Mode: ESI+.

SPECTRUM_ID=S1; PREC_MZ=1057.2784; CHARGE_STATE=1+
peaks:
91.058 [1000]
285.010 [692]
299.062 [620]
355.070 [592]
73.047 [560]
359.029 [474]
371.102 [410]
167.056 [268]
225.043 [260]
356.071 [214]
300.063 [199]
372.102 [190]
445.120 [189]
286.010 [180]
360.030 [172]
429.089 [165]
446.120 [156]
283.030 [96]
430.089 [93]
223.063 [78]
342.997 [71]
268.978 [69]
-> Reads as siloxane background ion. Estimated probability 0.95. Retention time: 496 s.

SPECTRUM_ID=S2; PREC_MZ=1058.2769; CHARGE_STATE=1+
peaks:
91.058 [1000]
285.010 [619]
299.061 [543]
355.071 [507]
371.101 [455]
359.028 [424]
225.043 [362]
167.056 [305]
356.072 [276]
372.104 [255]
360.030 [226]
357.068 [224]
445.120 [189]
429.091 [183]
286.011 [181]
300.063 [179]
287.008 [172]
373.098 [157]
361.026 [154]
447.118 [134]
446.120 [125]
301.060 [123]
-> Reads as siloxane background ion. Estimated probability 0.95. Retention time: 498 s.

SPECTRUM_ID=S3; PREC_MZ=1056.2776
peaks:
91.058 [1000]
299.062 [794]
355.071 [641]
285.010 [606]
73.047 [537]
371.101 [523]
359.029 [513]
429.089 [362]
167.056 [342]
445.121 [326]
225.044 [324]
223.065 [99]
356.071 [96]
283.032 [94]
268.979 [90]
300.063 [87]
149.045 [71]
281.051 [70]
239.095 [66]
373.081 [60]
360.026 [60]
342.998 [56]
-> Reads as siloxane background ion. Estimated probability 0.95. Retention time: 498 s.

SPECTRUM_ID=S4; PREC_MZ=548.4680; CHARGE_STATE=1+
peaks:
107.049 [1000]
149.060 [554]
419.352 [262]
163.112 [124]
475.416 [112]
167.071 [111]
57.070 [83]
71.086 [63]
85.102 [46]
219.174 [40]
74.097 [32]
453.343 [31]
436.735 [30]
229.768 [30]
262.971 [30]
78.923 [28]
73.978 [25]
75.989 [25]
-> Candidate ion formulas, none certain: C34H62NO4+ 0.79. If C34H62NO4+: main product ions: 475.416 C31H55O3+, 419.352 C27H47O3+, 219.174 C15H23O+, 167.071 C9H11O3+, 163.112 C11H15O+, 149.060 C9H9O2+, 107.049 C7H7O+, 85.102 C6H13+, 71.086 C5H11+, 57.070 C4H9+. Retention time: 498 s.

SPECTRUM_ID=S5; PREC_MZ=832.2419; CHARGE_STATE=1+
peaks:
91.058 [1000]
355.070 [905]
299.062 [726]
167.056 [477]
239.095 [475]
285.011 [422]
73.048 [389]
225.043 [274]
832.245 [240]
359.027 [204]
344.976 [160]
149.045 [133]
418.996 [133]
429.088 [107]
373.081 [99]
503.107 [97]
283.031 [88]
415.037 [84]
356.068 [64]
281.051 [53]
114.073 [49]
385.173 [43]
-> Reads as siloxane background ion. Estimated probability 0.95. Retention time: 503 s.

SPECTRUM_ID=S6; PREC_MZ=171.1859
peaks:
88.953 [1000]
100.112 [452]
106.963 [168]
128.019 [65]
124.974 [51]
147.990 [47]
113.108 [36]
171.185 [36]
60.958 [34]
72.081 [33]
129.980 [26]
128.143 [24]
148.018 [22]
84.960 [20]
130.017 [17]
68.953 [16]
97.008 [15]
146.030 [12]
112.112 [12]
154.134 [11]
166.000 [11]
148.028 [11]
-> Likely formula C10H22N2 ([M+H]+, ion C10H23N2+). Some main peaks are unassigned, so the spectrum may be mixed. Retention time: 506 s.

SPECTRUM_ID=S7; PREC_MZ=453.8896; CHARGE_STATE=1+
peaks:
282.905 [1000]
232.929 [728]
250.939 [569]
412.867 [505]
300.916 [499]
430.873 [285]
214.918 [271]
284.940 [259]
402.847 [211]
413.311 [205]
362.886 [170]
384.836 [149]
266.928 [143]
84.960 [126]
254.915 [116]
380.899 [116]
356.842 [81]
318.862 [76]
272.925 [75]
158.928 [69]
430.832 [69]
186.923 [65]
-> Reads as inorganic or metal-containing ion. Estimated probability 0.80. Retention time: 508 s.

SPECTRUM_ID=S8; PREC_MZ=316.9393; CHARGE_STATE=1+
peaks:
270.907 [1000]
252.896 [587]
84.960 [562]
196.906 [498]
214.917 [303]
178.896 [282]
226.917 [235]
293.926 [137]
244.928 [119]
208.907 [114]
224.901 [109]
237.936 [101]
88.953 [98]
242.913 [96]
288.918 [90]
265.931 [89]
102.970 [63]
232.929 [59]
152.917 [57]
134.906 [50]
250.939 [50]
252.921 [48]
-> Reads as inorganic or metal-containing ion. Estimated probability 0.80. Retention time: 508 s.

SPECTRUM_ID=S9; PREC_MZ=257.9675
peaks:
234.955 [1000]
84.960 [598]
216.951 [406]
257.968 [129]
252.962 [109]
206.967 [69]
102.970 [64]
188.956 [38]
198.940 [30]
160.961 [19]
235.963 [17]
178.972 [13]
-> Reads as inorganic or metal-containing ion. Estimated probability 0.80. Retention time: 539 s.

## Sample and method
Source: Homo sapiens
Preparation in this study: Cell extracts analysed by UPLC (ACQUITY I-Class) coupled to Q Exactive HRMS/MS in positive ionisation mode; apolar metabolites focused.
Sample metadata: material: cancer cell extract; method: positive mode LC-MS, Q Exactive; treatment: parthenolide
Title: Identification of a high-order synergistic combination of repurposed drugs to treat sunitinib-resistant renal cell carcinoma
